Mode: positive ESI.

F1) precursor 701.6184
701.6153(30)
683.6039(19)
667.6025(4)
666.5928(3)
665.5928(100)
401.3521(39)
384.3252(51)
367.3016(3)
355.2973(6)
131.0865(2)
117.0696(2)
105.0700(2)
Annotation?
Precursor loses H2O to 683.6039. [M+H]+ of C44H80N2O4; a weak lead is CCCCCCC(O)CCCCCCCCCCC(=O)NCc1cccc(CNC(=O)CCCCCCCCCCC(O)CCCCCC)c1 or something close to it. Eluted at 10.6 min.
Ranked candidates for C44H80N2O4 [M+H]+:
- 0.55 CCCCCCC(O)CCCCCCCCCCC(=O)NCc1cccc(CNC(=O)CCCCCCCCCCC(O)CCCCCC)c1
- 0.05 CCCCCCC(O)CCCCCCCCCCC(=O)NCc1ccc(CNC(=O)CCCCCCCCCCC(O)CCCCCC)cc1
- 0.40 other

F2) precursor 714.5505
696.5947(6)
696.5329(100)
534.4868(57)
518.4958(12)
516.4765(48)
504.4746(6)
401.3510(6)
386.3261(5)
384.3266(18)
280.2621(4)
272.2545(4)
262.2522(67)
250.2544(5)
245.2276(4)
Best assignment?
Precursor loses C6H12O6 to 534.4868. Ion formula C40H76NO9+; adduct and structure open. Likely class: Sphingolipids. Eluted at 10.6 min.

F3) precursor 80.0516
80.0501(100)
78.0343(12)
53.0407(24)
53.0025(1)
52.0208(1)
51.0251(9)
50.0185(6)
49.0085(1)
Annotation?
Precursor loses HCN to 53.0407. Ion formula C5H6N+; adduct and structure open. Eluted at 10.6 min.

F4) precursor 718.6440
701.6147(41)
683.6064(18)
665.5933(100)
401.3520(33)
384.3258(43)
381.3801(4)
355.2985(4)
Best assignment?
Precursor loses NH3 to 701.6147, H2O + NH3 to 683.6064. Likely formula C44H80N2O4 ([M+NH4]+, ion C44H84N3O4+). Eluted at 10.6 min.
Ranked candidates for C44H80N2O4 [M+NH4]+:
- 0.30 CCCCCCC(O)CCCCCCCCCCC(=O)NCc1cccc(CNC(=O)CCCCCCCCCCC(O)CCCCCC)c1
- 0.08 CCCCCCC(O)CCCCCCCCCCC(=O)NCc1ccc(CNC(=O)CCCCCCCCCCC(O)CCCCCC)cc1
- 0.62 other

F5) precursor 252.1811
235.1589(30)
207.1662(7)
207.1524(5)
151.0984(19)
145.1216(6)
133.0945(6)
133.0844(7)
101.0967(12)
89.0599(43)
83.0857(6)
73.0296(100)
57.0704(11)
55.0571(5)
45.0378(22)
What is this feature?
Tentatively 2-[2-(2-butoxyethoxy)ethoxy]ethyl formate, CCCCOCCOCCOCCOC=O (C11H22O5, [M+NH4]+). Eluted at 10.6 min.
Ranked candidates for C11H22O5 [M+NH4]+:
- 0.51 2-[2-(2-butoxyethoxy)ethoxy]ethyl formate, CCCCOCCOCCOCCOC=O
- 0.49 other

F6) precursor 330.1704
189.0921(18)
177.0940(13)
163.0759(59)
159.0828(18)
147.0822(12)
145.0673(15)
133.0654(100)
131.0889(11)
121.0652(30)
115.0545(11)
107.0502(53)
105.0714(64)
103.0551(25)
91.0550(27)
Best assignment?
[M+NH4]+ of C19H20O4; a weak lead is c1cc(OCC2CO2)ccc1Cc1ccc(OCC2CO2)cc1 or something close to it. Eluted at 10.6 min.
Ranked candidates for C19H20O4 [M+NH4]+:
- 0.30 c1cc(OCC2CO2)ccc1Cc1ccc(OCC2CO2)cc1
- 0.12 c1ccc(OCC2CO2)c(Cc2ccccc2OCC2CO2)c1
- 0.07 c1ccc(OCC2CO2)c(Cc2ccc(OCC3CO3)cc2)c1
- 0.51 other

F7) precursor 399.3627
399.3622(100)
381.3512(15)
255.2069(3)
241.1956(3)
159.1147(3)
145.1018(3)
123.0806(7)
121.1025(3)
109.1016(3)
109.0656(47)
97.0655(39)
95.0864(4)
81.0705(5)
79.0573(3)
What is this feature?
Precursor loses H2O to 381.3512. Tentatively campest-4-en-3-one, CC(C)C(C)CCC(C)C1CCC2C3CCC4=CC(=O)CCC4(C)C3CCC12C (C28H46O, [M+H]+). Eluted at 10.6 min.
Ranked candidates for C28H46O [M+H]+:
- 0.69 campest-4-en-3-one, CC(C)C(C)CCC(C)C1CCC2C3CCC4=CC(=O)CCC4(C)C3CCC12C
- 0.03 CCC(C)CCCC(C)C1CCC2C3CCC4=CC(=O)CCC4(C)C3CCC12C
- 0.28 other

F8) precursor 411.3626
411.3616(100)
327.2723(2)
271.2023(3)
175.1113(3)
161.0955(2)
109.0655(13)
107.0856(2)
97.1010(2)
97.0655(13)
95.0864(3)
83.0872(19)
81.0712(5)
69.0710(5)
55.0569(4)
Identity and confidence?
Ion formula C29H47O+; adduct and structure open. Eluted at 10.6 min.

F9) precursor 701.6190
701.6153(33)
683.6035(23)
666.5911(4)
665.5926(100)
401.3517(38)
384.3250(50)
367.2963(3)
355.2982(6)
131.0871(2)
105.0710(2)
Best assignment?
[M+H]+ of C44H80N2O4; a weak lead is CCCCCCC(O)CCCCCCCCCCC(=O)NCc1cccc(CNC(=O)CCCCCCCCCCC(O)CCCCCC)c1 or something close to it. Likely class: Fatty Acyls. Eluted at 10.6 min.
Ranked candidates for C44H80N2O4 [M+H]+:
- 0.55 CCCCCCC(O)CCCCCCCCCCC(=O)NCc1cccc(CNC(=O)CCCCCCCCCCC(O)CCCCCC)c1
- 0.05 CCCCCCC(O)CCCCCCCCCCC(=O)NCc1ccc(CNC(=O)CCCCCCCCCCC(O)CCCCCC)cc1
- 0.40 other

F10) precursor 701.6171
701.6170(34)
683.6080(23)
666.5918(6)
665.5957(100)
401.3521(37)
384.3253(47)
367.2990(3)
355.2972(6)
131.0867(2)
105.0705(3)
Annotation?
Precursor loses H2O to 683.6080, 2 H2O to 665.5957. [M+H]+ of C44H80N2O4; a weak lead is CCCCCCC(O)CCCCCCCCCCC(=O)NCc1cccc(CNC(=O)CCCCCCCCCCC(O)CCCCCC)c1 or something close to it. Eluted at 10.7 min.
Ranked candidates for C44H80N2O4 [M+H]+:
- 0.55 CCCCCCC(O)CCCCCCCCCCC(=O)NCc1cccc(CNC(=O)CCCCCCCCCCC(O)CCCCCC)c1
- 0.05 CCCCCCC(O)CCCCCCCCCCC(=O)NCc1ccc(CNC(=O)CCCCCCCCCCC(O)CCCCCC)cc1
- 0.40 other

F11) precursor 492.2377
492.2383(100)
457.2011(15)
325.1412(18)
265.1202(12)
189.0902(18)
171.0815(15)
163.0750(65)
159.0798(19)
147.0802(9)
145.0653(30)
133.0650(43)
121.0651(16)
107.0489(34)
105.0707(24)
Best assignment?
Precursor loses H2O + NH3 to 457.2011. Likely formula C29H30O6 ([M+NH4]+, ion C29H34NO6+). Eluted at 10.7 min.
Ranked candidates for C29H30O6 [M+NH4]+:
- 0.09 c1ccc(OCC2CO2)c(Cc2cccc(Cc3ccccc3OCC3CO3)c2OCC2CO2)c1
- 0.06 CC(c1ccc(OCC2CO2)cc1)(c1ccc(OCC2CO2)cc1)c1ccc(OCC2CO2)cc1
- 0.04 c1cc(OCC2CO2)ccc1Cc1ccc(Cc2ccc(OCC3CO3)cc2)c(OCC2CO2)c1
- 0.81 other

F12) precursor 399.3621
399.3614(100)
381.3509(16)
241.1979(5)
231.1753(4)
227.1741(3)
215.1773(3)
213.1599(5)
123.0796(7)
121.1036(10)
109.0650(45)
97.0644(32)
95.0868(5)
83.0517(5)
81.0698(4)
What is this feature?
Precursor loses H2O to 381.3509. Tentatively campest-4-en-3-one, CC(C)C(C)CCC(C)C1CCC2C3CCC4=CC(=O)CCC4(C)C3CCC12C (C28H46O, [M+H]+). Eluted at 10.7 min.
Ranked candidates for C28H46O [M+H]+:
- 0.67 campest-4-en-3-one, CC(C)C(C)CCC(C)C1CCC2C3CCC4=CC(=O)CCC4(C)C3CCC12C
- 0.03 CCC(C)CCCC(C)C1CCC2C3CCC4=CC(=O)CCC4(C)C3CCC12C
- 0.30 other

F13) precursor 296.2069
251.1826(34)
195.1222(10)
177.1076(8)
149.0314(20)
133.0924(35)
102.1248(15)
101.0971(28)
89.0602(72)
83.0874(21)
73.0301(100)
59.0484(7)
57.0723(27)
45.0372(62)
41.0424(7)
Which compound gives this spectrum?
Low-mass fragments fit 101.0971 C6H13O+, 89.0602 C4H9O2+, 59.0484 C3H7O+. Commonly read as 89.0602 (polyethylene glycol unit), though other structures fit. Eluted at 10.7 min.

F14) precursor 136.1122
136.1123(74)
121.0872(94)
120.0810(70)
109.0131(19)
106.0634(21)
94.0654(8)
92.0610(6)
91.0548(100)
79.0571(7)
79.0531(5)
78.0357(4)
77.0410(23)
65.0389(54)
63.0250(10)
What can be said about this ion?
Precursor loses C2H7N to 91.0548. Low-mass fragments fit 120.0810 C8H10N+, 91.0548 C7H7+, 65.0389 C5H5+. Commonly read as 120.0810 (phenylalanine immonium), 91.0548 (benzyl or tropylium), though other structures fit. Eluted at 10.7 min.

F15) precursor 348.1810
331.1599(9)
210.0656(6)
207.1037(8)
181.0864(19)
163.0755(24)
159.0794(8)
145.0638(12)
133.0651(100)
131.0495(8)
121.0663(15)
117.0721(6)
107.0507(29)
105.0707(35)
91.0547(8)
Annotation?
Likely formula C19H22O5 ([M+NH4]+, ion C19H26NO5+). Eluted at 10.7 min.
Ranked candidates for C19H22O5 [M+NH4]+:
- 0.18 OCC(O)COc1ccc(Cc2ccc(OCC3CO3)cc2)cc1
- 0.06 OCC(O)COc1ccccc1Cc1ccccc1OCC1CO1
- 0.05 OCC(O)COc1ccccc1Cc1ccc(OCC2CO2)cc1
- 0.71 other

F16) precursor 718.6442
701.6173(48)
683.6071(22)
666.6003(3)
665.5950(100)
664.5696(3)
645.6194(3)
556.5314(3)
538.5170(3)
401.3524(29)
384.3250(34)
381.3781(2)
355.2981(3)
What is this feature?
Precursor loses NH3 to 701.6173, H2O + NH3 to 683.6071. Likely formula C44H80N2O4 ([M+NH4]+, ion C44H84N3O4+). Eluted at 10.7 min.
Ranked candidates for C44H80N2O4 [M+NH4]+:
- 0.30 CCCCCCC(O)CCCCCCCCCCC(=O)NCc1cccc(CNC(=O)CCCCCCCCCCC(O)CCCCCC)c1
- 0.08 CCCCCCC(O)CCCCCCCCCCC(=O)NCc1ccc(CNC(=O)CCCCCCCCCCC(O)CCCCCC)cc1
- 0.62 other

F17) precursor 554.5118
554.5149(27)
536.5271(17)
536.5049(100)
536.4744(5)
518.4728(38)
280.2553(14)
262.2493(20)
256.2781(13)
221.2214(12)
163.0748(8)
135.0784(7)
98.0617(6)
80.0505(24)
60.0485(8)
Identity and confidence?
Precursor loses H2O to 536.5049. Likely formula C34H67NO4 ([M+H]+, ion C34H68NO4+). This scan alone may not settle the call. Eluted at 10.7 min.

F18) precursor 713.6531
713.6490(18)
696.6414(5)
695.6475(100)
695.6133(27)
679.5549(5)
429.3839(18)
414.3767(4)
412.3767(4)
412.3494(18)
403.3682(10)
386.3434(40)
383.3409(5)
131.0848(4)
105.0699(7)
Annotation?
Precursor loses H2O to 695.6475. Tentative composition C46H85N2O3+. Eluted at 10.8 min.

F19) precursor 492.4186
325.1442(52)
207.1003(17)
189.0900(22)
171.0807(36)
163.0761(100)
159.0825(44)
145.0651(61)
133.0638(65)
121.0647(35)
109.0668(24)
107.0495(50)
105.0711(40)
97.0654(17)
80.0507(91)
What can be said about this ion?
Low-mass fragments fit 80.0507 C5H6N+. Eluted at 10.8 min.

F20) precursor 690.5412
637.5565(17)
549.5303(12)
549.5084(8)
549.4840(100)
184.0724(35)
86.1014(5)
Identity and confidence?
Likely formula C38H76NO7P ([M+H]+, ion C38H77NO7P+). Eluted at 10.8 min.

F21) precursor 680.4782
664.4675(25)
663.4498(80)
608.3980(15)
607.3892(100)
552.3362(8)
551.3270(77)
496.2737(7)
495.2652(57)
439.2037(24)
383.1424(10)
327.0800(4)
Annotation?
Precursor loses NH3 to 663.4498. [M+NH4]+ of C42H63O4P, probably Tris(2,4-di-tert-butylphenyl)phosphate, CC(C)(C)c1ccc(OP(=O)(Oc2ccc(C(C)(C)C)cc2C(C)(C)C)Oc2ccc(C(C)(C)C)cc2C(C)(C)C)c(C(C)(C)C)c1. Eluted at 10.9 min.
Ranked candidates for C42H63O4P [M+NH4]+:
- 0.71 Tris(2,4-di-tert-butylphenyl)phosphate, CC(C)(C)c1ccc(OP(=O)(Oc2ccc(C(C)(C)C)cc2C(C)(C)C)Oc2ccc(C(C)(C)C)cc2C(C)(C)C)c(C(C)(C)C)c1
- 0.04 tris(3,5-ditert-butylphenyl) phosphate, CC(C)(C)c1cc(OP(=O)(Oc2cc(C(C)(C)C)cc(C(C)(C)C)c2)Oc2cc(C(C)(C)C)cc(C(C)(C)C)c2)cc(C(C)(C)C)c1
- 0.25 other

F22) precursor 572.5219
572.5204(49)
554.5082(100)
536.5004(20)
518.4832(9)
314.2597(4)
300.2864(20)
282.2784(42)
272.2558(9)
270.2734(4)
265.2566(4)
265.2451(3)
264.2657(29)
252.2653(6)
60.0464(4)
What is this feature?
Precursor loses H2O to 554.5082, 2 H2O to 536.5004. Tentative composition C34H70NO5+. This ion alone may not settle the call. Eluted at 10.9 min.

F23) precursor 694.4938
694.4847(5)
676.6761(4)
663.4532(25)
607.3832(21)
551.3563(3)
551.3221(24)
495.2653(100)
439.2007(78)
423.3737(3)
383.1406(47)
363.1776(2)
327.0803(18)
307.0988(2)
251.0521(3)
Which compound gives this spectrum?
Precursor loses CH5N to 663.4532. Formula candidates: C36H72NO9S+ (88% of fragment height). Eluted at 10.9 min.

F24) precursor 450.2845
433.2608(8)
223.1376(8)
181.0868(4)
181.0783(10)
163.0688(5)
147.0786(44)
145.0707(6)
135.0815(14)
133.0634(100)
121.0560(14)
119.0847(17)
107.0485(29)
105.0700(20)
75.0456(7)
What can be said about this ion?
Ion formula C25H40NO6+; adduct and structure open. This scan alone may not settle the call. Eluted at 10.9 min.

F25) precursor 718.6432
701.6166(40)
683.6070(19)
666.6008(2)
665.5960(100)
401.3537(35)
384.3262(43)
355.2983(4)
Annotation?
Precursor loses NH3 to 701.6166, H2O + NH3 to 683.6070. Likely formula C44H80N2O4 ([M+NH4]+, ion C44H84N3O4+). Eluted at 10.9 min.
Ranked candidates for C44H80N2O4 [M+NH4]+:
- 0.30 CCCCCCC(O)CCCCCCCCCCC(=O)NCc1cccc(CNC(=O)CCCCCCCCCCC(O)CCCCCC)c1
- 0.08 CCCCCCC(O)CCCCCCCCCCC(=O)NCc1ccc(CNC(=O)CCCCCCCCCCC(O)CCCCCC)cc1
- 0.62 other

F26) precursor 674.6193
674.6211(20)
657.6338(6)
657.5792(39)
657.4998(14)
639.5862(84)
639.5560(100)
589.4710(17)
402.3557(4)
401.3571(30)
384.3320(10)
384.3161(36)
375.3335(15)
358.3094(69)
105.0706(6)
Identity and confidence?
Precursor loses H2O + NH3 to 639.5862. Tentative composition C42H80N3O3+. This ion alone may not settle the call. Eluted at 11.0 min.

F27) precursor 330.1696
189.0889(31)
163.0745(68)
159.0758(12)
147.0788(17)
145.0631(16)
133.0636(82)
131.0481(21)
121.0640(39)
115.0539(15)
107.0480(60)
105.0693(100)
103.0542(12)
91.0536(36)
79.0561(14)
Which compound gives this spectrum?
[M+NH4]+ of C19H20O4; a weak lead is c1cc(OCC2CO2)ccc1Cc1ccc(OCC2CO2)cc1 or something close to it. Likely class: Benzene and substituted derivatives. Eluted at 11.0 min.
Ranked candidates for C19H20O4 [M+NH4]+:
- 0.30 c1cc(OCC2CO2)ccc1Cc1ccc(OCC2CO2)cc1
- 0.12 c1ccc(OCC2CO2)c(Cc2ccccc2OCC2CO2)c1
- 0.07 c1ccc(OCC2CO2)c(Cc2ccc(OCC3CO3)cc2)c1
- 0.51 other

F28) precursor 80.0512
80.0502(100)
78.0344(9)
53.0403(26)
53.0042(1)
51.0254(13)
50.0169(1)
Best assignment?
Precursor loses HCN to 53.0403. Ion formula C5H6N+; adduct and structure open. Eluted at 11.0 min.

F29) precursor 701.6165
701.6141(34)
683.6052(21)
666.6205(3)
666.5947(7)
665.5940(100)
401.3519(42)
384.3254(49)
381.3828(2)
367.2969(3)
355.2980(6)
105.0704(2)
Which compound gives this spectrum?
Precursor loses H2O to 683.6052, 2 H2O to 665.5940. [M+H]+ of C44H80N2O4; a weak lead is CCCCCCC(O)CCCCCCCCCCC(=O)NCc1cccc(CNC(=O)CCCCCCCCCCC(O)CCCCCC)c1 or something close to it. Eluted at 11.0 min.
Ranked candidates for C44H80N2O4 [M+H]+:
- 0.55 CCCCCCC(O)CCCCCCCCCCC(=O)NCc1cccc(CNC(=O)CCCCCCCCCCC(O)CCCCCC)c1
- 0.05 CCCCCCC(O)CCCCCCCCCCC(=O)NCc1ccc(CNC(=O)CCCCCCCCCCC(O)CCCCCC)cc1
- 0.40 other

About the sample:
Source given for the study: unidentified soil organisms
Instrument: TripleTOF 5600
Material: soil
Method: positive mode, TripleTOF 5600
Study: Nitrogen deposition soil samples
